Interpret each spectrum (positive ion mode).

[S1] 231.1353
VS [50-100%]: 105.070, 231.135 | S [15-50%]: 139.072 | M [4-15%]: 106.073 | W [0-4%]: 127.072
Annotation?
Tentatively 2-N-[(2-methylphenyl)methyl]-1,3,5-triazine-2,4,6-triamine, Cc1ccccc1CNc1nc(N)nc(N)n1 (C11H14N6, [M+H]+). Class: Benzene and substituted derivatives. (p = 0.51). Elutes at 2.7 min.
Candidates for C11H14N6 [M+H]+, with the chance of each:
- 0.51 2-N-[(2-methylphenyl)methyl]-1,3,5-triazine-2,4,6-triamine, Cc1ccccc1CNc1nc(N)nc(N)n1
- 0.04 2-N-[(4-methylphenyl)methyl]-1,3,5-triazine-2,4,6-triamine, Cc1ccc(CNc2nc(N)nc(N)n2)cc1
- 0.45 something else

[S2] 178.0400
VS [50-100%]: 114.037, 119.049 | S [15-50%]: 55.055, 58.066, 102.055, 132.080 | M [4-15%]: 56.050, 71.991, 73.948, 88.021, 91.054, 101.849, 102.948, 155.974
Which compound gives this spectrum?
Small ions: 102.055 C4H8NO2+, 91.054 C7H7+, 58.066 C3H8N+, 56.050 C3H6N+. Elutes at 2.7 min.

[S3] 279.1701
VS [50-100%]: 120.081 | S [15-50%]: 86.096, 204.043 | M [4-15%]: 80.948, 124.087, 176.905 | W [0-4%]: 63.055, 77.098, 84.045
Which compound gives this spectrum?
[M+H]+ of C15H22N2O3; a weak lead is H-Leu-Phe-OH, CC(C)CC(N)C(=O)NC(Cc1ccccc1)C(=O)O or something close to it. Class: Carboxylic acids and derivatives. (p = 0.63). Elutes at 2.7 min.
Fragment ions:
- m/z 86.096 C5H12N+ (C10H11NO3 lost)
- m/z 120.081 C8H10N+ (C7H13NO3 lost)
Candidates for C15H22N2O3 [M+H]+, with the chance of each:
- 0.10 H-Leu-Phe-OH, CC(C)CC(N)C(=O)NC(Cc1ccccc1)C(=O)O
- 0.06 H-Phe-Leu-OH, CC(C)CC(NC(=O)C(N)Cc1ccccc1)C(=O)O
- 0.05 H-Ile-Phe, CCC(C)C(N)C(=O)NC(Cc1ccccc1)C(=O)O
- 0.79 something else

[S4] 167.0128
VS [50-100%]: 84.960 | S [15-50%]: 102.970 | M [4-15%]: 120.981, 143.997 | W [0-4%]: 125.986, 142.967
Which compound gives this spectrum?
Likely inorganic or metal-containing ion. (p = 0.80). Elutes at 2.7 min.

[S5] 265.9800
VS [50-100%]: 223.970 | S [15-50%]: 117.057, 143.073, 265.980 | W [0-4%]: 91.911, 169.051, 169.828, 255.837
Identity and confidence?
Ion C11H9BrNO2+, likely [M+H]+ of C11H8BrNO2; structure open. (p = 0.72). Elutes at 2.7 min.
Fragment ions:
- m/z 117.057 C8H7N+•
- m/z 143.073 C10H9N+•
- m/z 223.970 C9H7BrNO+ (C2H2O lost)
- m/z 265.980 precursor

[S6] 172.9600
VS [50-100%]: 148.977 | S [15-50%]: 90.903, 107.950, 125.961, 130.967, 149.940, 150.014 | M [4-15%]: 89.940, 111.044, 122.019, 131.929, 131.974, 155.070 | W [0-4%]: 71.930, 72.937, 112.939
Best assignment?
Likely inorganic or metal-containing ion. (p = 0.80). Elutes at 2.7 min.

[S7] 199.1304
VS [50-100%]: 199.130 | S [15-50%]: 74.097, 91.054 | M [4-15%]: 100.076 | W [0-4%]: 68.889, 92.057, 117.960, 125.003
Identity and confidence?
Tentative composition C14H16N+. The selected precursor is its M+1 isotope peak. Elutes at 2.7 min.

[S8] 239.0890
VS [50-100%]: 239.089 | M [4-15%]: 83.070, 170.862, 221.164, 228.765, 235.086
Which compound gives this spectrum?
Tentative composition C10H16NaO5+. This ion alone may not settle the call. Elutes at 2.8 min.

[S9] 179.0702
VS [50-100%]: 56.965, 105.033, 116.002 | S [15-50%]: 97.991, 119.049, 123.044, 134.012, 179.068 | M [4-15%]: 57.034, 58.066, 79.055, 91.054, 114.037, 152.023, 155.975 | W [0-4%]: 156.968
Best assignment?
Tentative composition C10H11O3+. The call may need more than this one scan. Elutes at 2.8 min.

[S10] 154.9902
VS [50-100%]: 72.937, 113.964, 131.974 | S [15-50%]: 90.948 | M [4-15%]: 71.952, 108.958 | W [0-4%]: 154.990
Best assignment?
Likely inorganic or metal-containing ion. (p = 0.80). Elutes at 2.8 min.

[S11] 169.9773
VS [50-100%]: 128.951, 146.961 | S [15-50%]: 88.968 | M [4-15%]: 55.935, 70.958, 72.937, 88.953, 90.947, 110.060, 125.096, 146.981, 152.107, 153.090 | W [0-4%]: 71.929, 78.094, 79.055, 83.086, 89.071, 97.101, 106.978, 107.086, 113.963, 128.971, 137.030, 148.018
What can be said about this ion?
Likely inorganic or metal-containing ion. (p = 0.80). Elutes at 2.8 min.

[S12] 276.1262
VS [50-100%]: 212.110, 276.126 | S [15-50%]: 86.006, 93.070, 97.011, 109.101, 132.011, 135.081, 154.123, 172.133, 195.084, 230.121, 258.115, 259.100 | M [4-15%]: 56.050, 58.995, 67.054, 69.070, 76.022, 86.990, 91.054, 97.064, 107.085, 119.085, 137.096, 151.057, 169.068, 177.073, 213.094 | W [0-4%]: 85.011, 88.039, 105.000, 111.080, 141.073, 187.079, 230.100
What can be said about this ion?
Tentatively 2-(7-carboxyheptyl)-1,3-thiazolidine-4-carboxylic acid, O=C(O)CCCCCCCC1NC(C(=O)O)CS1 (C12H21NO4S, [M+H]+). Class: Carboxylic acids and derivatives. (p = 0.68). Elutes at 2.8 min.
Fragment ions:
- m/z 56.050 C3H6N+
- m/z 58.995 C2H3S+
- m/z 67.054 C5H7+
- m/z 69.070 C5H9+
- m/z 76.022 C2H6NS+
- m/z 85.011 C4H5S+ (C8H17NO4 lost)
- m/z 86.006 C3H4NS+ (C9H18O4 lost)
- m/z 86.990 C3H3OS+ (C9H19NO3 lost)
- m/z 88.039 C3H6NO2+ (C9H16O2S lost)
- m/z 91.054 C7H7+ (C5H15NO4S lost)
- m/z 93.070 C7H9+ (C5H13NO4S lost)
- m/z 97.011 C5H5S+ (C7H17NO4 lost)
- m/z 97.064 C6H9O+ (C6H13NO3S lost)
- m/z 105.000 C3H5O2S+ (C9H17NO2 lost)
- m/z 107.085 C8H11+ (C4H11NO4S lost)
- m/z 109.101 C8H13+ (C4H9NO4S lost)
- m/z 111.080 C7H11O+ (C5H11NO3S lost)
- m/z 119.085 C9H11+ (C3H11NO4S lost)
- m/z 132.011 C4H6NO2S+ (C8H16O2 lost)
- m/z 135.081 C9H11O+ (C3H11NO3S lost)
- m/z 137.096 C9H13O+ (C3H9NO3S lost)
- m/z 141.073 C8H13S+ (C4H9NO4 lost)
- m/z 151.057 C9H11S+ (C3H11NO4 lost)
- m/z 154.123 C9H16NO+ (C3H6O3S lost)
- m/z 169.068 C9H13OS+ (C3H9NO3 lost)
- m/z 172.133 C9H18NO2+ (C3H4O2S lost)
- m/z 177.073 C11H13S+ (CH9NO4 lost)
- m/z 187.079 C9H15O2S+ (C3H7NO2 lost)
- m/z 195.084 C11H15OS+ (CH7NO3 lost)
- m/z 212.110 C11H18NOS+ (CH2O2 + H2O lost)
- m/z 213.094 C11H17O2S+ (CH5NO2 lost)
- m/z 230.121 C11H20NO2S+ (CH2O2 lost)
- m/z 258.115 C12H20NO3S+ (H2O lost)
- m/z 259.100 C12H19O4S+ (NH3 lost)
- m/z 276.126 precursor
Candidates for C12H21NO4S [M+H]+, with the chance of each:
- 0.68 2-(7-carboxyheptyl)-1,3-thiazolidine-4-carboxylic acid, O=C(O)CCCCCCCC1NC(C(=O)O)CS1
- 0.32 something else

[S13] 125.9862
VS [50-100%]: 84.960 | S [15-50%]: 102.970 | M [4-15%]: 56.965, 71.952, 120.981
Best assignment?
Likely calcium adduct ion: CaC3H4NO2+. (p = 0.65). Elutes at 2.9 min.

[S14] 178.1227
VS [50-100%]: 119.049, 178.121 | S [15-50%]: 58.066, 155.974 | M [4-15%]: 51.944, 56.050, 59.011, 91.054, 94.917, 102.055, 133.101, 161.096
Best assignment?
Precursor loses NH3 to 161.096, CH3NO to 133.101, C3H9N to 119.049. Small ions: 133.101 C10H13+, 91.054 C7H7+, 58.066 C3H8N+, 56.050 C3H6N+. Possible markers: 91.054 (benzyl or tropylium). Elutes at 2.9 min.

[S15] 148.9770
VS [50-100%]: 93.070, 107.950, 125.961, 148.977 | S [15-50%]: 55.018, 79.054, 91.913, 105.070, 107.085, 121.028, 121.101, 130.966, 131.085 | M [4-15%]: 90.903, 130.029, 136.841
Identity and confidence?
Likely iron adduct ion: FeC2H7NO3+. (p = 0.97). Elutes at 2.9 min.

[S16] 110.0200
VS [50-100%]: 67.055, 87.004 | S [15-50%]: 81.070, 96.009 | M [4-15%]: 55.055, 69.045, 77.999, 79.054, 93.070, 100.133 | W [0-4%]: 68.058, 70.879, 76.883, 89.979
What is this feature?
Unassigned. Elutes at 3.0 min.

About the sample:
Sample origin: Homo sapiens
Mass spectrometer: Q Exactive
Study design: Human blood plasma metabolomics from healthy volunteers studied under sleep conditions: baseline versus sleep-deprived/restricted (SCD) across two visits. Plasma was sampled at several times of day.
Method: C18 positive mode Q Exactive
Sampling clock time: 5:20
Time: Visit2
Material: blood plasma
Clinical group: sleep deprivation
Extract: methanol-water (4:1)
Project: ONR Primary - Human-Plasma
MassIVE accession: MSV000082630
